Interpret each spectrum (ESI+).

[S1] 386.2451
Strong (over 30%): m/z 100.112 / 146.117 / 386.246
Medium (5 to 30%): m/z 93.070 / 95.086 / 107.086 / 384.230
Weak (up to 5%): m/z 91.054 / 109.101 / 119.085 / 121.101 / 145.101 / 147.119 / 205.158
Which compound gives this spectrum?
By mass alone: 145.101 C11H13+, 119.085 C9H11+, 109.101 C8H13+, 107.086 C8H11+, 100.112 C6H14N+, 95.086 C7H11+, 93.070 C7H9+, 91.054 C7H7+. Elutes at 779 s.

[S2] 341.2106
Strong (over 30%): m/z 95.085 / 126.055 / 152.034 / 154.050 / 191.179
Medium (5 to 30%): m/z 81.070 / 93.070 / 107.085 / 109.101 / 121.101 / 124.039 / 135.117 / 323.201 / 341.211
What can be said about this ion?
Best ion formula, uncertain: C22H29O3+. Elutes at 779 s.
Peaks:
- 341.211: C22H29O3+ precursor
- 323.201: C22H27O2+ (loss of H2O)
- 109.101: C8H13+
- 107.085: C8H11+
- 95.085: C7H11+
- 93.070: C7H9+
- 81.070: C6H9+

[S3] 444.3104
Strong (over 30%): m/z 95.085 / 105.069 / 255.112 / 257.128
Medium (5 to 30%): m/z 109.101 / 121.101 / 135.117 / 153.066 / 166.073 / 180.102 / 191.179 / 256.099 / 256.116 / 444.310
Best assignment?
Best ion formula, uncertain: C25H43NNaO4+. Another ion of the same compound would help confirm this. Much of the strong signal is not assigned to this ion. Elutes at 757 s.

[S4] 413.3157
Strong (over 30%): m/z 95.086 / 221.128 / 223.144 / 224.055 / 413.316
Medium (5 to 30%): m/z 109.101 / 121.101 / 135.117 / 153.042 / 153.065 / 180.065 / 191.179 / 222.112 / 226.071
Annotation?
Best ion formula, uncertain: C26H41N2O2+. Elutes at 769 s.
Peaks:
- 413.316: C26H41N2O2+ precursor
- 223.144: C12H19N2O2+ (loss of C14H22)
- 221.128: C12H17N2O2+ (loss of C14H24)
- 153.065: C7H9N2O2+
- 109.101: C8H13+
- 95.086: C7H11+

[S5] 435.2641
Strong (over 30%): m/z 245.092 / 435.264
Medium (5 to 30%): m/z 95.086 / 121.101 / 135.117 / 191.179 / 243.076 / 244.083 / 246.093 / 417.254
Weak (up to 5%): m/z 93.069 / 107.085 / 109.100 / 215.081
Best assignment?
Ion C27H35N2O3+, likely [M+H]+ of C27H34N2O3; structure open. Elutes at 761 s.
Peaks:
- 435.264: C27H35N2O3+ precursor
- 417.254: C27H33N2O2+ (loss of H2O)
- 245.092: C13H13N2O3+ (loss of C14H22)
- 243.076: C13H11N2O3+ (loss of C14H24)
- 109.100: C8H13+
- 107.085: C8H11+
- 95.086: C7H11+

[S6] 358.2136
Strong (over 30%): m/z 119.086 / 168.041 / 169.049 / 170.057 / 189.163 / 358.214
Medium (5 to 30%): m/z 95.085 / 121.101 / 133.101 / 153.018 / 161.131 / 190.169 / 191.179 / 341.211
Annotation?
Best ion formula, uncertain: C23H29NNaO+. Another ion of the same compound would help confirm this. Elutes at 769 s.
Peaks:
- 358.214: C23H29NNaO+ precursor
- 189.163: C14H21+ (loss of C9H8NNaO)
- 170.057: C9H9NNaO+ (loss of C14H20)
- 168.041: C9H7NNaO+ (loss of C14H22)
- 161.131: C12H17+ (loss of C11H12NNaO)
- 133.101: C10H13+
- 119.086: C9H11+
- 95.085: C7H11+

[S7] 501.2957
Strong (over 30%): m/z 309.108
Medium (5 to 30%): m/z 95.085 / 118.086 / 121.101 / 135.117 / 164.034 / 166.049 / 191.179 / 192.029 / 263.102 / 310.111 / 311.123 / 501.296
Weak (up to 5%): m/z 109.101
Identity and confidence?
Best ion formula, uncertain: C24H47NaO7P+. Another ion of the same compound would help confirm this. Elutes at 754 s.
Peaks:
- 501.296: C24H47NaO7P+ precursor
- 109.101: C8H13+
- 95.085: C7H11+

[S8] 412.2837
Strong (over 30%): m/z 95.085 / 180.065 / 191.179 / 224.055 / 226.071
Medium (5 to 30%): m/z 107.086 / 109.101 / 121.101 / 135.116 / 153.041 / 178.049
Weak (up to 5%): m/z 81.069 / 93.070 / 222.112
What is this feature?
Best ion formula, uncertain: C26H38NO3+. Elutes at 762 s.
Peaks:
- 180.065: C9H10NO3+
- 178.049: C9H8NO3+
- 109.101: C8H13+
- 107.086: C8H11+
- 95.085: C7H11+
- 93.070: C7H9+
Possible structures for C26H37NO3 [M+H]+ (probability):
- 19% CC1=CCCC2C1(C)CCC(C)C2(C)CC1=C(O)C(NC2CCCC2)=CC(=O)C1=O (in silico)
- 81% not listed

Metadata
Species: Dactylospongia (sponge)
Study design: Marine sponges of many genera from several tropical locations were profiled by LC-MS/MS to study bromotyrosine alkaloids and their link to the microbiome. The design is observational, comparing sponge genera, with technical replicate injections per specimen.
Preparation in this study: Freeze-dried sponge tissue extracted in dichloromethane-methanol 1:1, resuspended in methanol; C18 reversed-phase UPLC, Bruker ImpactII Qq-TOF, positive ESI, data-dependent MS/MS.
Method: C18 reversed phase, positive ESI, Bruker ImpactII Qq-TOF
Extract: dichloromethane-methanol (1:1)
Setting: Solomon Islands
Material: frozen sponge tissue
Project: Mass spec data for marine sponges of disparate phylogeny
